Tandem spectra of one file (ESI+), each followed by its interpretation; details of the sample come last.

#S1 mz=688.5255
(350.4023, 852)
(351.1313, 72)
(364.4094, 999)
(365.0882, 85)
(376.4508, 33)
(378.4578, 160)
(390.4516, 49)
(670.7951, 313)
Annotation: Best ion formula, uncertain: C38H75NO7P+. Much of the strong signal is not assigned to this ion. It comes off at 3428 s.

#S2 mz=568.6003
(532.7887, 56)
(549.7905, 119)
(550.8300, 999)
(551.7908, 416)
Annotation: The ion is C37H78NO2+. This scan alone may not settle the call. It comes off at 3432 s.

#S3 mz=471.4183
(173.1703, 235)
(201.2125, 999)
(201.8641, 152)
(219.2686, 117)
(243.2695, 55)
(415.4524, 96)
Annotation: Best ion formula, uncertain: C32H55O2+. This scan alone may not settle the call. It comes off at 3437 s.

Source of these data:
Species: Homo sapiens
Instrument: LTQ Orbitrap Velos
Study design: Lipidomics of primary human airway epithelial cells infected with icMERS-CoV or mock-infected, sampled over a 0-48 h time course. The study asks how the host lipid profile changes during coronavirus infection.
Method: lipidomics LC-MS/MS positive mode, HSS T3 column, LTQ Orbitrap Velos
Treatment: icMERS-CoV infection
Time: 48 h
Material: primary human airway epithelial cells
Dataset: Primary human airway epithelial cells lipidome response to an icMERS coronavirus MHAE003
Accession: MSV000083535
